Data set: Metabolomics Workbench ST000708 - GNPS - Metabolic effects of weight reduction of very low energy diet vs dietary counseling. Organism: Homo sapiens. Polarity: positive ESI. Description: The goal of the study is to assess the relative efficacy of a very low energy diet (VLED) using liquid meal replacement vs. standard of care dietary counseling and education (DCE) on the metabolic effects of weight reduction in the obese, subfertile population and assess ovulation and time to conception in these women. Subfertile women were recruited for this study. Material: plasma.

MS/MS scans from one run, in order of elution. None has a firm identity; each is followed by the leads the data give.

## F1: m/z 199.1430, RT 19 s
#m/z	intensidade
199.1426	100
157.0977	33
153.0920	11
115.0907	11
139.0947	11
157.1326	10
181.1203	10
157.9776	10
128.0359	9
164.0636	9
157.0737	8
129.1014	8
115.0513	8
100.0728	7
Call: Precursor loses C2H2O to 157.1326. By mass alone: 157.0977 C7H13N2O2+.

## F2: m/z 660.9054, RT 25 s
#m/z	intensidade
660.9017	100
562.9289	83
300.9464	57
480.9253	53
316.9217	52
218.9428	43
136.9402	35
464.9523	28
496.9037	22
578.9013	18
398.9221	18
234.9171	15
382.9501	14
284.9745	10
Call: Likely inorganic or metal-containing ion.

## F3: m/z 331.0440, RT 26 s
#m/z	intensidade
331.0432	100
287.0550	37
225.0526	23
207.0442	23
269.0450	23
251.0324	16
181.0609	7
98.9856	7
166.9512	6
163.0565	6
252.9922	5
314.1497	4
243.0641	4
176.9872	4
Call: Precursor loses CO2 to 287.0550. Formula candidates: C10H12N4O7P+ 0.17.

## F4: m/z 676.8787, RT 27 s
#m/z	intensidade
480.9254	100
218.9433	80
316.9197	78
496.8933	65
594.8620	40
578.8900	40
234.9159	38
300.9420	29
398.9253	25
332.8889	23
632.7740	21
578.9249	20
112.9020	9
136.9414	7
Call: Likely inorganic or metal-containing ion.

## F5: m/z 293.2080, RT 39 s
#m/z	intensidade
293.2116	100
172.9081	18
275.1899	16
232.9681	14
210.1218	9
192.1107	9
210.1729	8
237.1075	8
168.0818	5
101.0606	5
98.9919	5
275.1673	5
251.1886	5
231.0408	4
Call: Best ion formula, uncertain: C16H30NaO3+. Another ion of the same compound would help confirm this.

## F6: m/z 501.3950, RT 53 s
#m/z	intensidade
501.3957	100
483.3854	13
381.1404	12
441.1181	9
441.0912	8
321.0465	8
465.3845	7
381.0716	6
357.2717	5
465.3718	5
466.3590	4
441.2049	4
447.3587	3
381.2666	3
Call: Precursor loses H2O to 483.3854. Fragments: 483.3854 C32H51O3+, 465.3718 C32H49O2+. Best ion formula, uncertain: C32H53O4+.

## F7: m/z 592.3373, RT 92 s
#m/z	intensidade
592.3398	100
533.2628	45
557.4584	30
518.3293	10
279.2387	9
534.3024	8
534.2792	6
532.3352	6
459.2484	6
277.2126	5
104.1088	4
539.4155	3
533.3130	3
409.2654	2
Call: Precursor loses C3H9N to 533.2628. Main product ions: 533.2628 C27H43NaO7P+, 459.2484 C21H41NaO7P+. Tentatively the lipid LPC 22:5 (C30H52NO7P, [M+Na]+).

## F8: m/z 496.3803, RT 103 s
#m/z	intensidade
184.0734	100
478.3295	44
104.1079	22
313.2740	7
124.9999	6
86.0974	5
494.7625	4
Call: Assigned ions: 313.2740 C19H37O3+, 184.0734 C5H15NO4P+, 104.1079 C5H14NO+. Likely formula C25H54NO6P ([M+H]+, ion C25H55NO6P+). Class: Glycerophospholipids.
Ranked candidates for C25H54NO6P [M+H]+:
1-O-hexadecyl-2-C-methyl-3-phosphatidylcholine, CCCCCCCCCCCCCCCCOCC(C)(O)COP(=O)([O-])OCC[N+](C)(C)C, p=30%
1-O-Hexadecyl-2-O-methyl-rac-glycero-3-phosphocholine, CCCCCCCCCCCCCCCCOCC(COP(=O)([O-])OCC[N+](C)(C)C)OC, p=6%
something else, p=64%

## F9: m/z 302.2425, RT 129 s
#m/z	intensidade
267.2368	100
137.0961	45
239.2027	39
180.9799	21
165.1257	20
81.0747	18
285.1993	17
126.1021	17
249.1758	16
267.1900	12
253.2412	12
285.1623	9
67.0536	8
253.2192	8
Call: By mass alone: 126.1021 C6H12N3+, 67.0536 C5H7+.

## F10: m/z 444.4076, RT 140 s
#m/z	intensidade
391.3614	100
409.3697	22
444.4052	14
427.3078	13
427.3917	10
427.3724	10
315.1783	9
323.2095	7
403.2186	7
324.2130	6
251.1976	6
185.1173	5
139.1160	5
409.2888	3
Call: Precursor loses H2O + NH3 to 409.3697. Best ion formula, uncertain: C26H54NO4+. This scan alone may not settle the call. Some main peaks are unassigned, so the spectrum may be mixed.

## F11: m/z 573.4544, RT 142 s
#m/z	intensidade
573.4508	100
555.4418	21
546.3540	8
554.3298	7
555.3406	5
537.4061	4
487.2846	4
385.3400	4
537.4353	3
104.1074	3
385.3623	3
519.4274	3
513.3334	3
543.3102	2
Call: Precursor loses H2O to 555.4418, 2 H2O to 537.4353. Best ion formula, uncertain: C36H61O5+.

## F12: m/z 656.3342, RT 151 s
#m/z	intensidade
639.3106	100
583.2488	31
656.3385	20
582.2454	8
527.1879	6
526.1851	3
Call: Formula candidates: C38H46N3O7+ 0.53.

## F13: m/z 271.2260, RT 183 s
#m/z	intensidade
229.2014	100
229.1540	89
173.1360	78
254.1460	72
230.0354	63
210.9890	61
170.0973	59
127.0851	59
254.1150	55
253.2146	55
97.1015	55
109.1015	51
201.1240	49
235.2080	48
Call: Precursor loses H2O to 253.2146. By mass alone: 109.1015 C8H13+, 97.1015 C7H13+.

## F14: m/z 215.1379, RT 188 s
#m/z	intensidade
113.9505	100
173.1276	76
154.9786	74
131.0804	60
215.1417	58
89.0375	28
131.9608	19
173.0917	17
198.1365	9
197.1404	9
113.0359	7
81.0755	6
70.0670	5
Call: Precursor loses C2H2O to 173.1276, C3H6 to 173.0917.

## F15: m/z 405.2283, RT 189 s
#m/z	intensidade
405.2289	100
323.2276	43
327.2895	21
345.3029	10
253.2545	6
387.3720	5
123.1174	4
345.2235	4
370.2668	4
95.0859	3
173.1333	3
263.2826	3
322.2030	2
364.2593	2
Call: By mass alone: 173.1333 C13H17+, 123.1174 C9H15+, 95.0859 C7H11+.

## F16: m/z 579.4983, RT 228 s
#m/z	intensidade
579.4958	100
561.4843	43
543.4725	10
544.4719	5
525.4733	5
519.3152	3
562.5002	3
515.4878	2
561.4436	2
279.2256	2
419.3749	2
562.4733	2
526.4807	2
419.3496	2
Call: Formula candidates: C31H67N2O7+ 0.08.

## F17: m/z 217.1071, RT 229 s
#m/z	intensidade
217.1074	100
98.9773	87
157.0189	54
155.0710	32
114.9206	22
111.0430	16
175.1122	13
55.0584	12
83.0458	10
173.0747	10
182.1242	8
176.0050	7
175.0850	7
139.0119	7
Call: Best ion formula, uncertain: C10H17O5+. The call may need more than this one scan. Some main peaks are unassigned, so the spectrum may be mixed.

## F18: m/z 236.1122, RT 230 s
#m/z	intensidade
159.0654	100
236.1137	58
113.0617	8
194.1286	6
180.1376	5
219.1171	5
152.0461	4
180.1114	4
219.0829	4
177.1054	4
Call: [M+NH4]+ of C9H14O6; probably triacetin, CC(=O)OCC(COC(C)=O)OC(C)=O or a near isomer.
Ranked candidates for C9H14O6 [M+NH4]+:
triacetin, CC(=O)OCC(COC(C)=O)OC(C)=O, p=39%
something else, p=61%

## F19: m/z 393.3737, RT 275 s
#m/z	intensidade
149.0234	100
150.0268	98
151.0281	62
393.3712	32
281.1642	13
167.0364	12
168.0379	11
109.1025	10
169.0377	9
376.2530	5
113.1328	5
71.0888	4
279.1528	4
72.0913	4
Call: Best ion formula, uncertain: C26H49O2+. Another ion of the same compound would help confirm this. Some main peaks are unassigned, so the spectrum may be mixed.

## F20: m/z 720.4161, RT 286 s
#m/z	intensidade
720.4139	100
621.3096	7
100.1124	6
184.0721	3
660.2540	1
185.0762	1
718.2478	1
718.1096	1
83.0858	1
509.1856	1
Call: By mass alone: 100.1124 C6H14N+, 83.0858 C6H11+.

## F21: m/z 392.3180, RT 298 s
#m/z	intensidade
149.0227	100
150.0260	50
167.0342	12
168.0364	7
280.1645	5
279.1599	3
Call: Best ion formula, uncertain: C24H42NO3+. The call may need more than this one scan.

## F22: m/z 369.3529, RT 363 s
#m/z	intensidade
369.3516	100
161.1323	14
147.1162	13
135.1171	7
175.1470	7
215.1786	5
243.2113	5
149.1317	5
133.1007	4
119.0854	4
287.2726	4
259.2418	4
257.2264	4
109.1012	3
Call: Tentatively Cholesterol, CC(C)CCCC(C)C1CCC2C3CC=C4CC(O)CCC4(C)C3CCC12C or a related isomer (C27H46O, [M+H-H2O]+). Class: Steroids and steroid derivatives.
Ranked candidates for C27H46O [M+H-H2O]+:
Cholesterol, CC(C)CCCC(C)C1CCC2C3CC=C4CC(O)CCC4(C)C3CCC12C, p=30%
something else, p=70%

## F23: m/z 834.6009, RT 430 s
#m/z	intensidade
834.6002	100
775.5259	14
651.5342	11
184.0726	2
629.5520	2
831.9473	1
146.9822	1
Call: Precursor loses C3H9N to 775.5259. Best ion formula, uncertain: C46H86NNaO8P+. Class: Glycerophospholipids.

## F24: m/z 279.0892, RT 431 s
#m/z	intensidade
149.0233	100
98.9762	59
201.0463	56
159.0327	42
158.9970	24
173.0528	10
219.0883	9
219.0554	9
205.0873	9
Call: Likely metal adduct ion.

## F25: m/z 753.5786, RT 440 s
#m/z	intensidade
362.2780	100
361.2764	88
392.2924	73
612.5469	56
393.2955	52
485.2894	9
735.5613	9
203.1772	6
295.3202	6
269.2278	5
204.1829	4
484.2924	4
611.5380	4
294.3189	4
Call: Best ion formula, uncertain: C42H83NaO7P+. Another ion of the same compound would help confirm this.

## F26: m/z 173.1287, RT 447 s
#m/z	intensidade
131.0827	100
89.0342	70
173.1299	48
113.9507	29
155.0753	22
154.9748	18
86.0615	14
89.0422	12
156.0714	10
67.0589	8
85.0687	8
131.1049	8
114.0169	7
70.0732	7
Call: Precursor loses C3H6 to 131.0827. Best ion formula, uncertain: C8H17N2O2+.
Ranked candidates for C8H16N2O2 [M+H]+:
N,N'-di(propan-2-yl)oxamide, CC(C)NC(=O)C(=O)NC(C)C, p=38%
something else, p=62%

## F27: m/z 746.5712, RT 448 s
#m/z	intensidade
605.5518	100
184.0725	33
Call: Precursor loses C2H8NO4P to 605.5518. The ion is C41H81NO8P+. Class: Glycerophospholipids.

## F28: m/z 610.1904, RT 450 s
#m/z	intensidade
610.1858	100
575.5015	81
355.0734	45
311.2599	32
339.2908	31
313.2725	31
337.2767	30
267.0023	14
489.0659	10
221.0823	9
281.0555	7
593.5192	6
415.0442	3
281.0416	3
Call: Likely siloxane background ion.

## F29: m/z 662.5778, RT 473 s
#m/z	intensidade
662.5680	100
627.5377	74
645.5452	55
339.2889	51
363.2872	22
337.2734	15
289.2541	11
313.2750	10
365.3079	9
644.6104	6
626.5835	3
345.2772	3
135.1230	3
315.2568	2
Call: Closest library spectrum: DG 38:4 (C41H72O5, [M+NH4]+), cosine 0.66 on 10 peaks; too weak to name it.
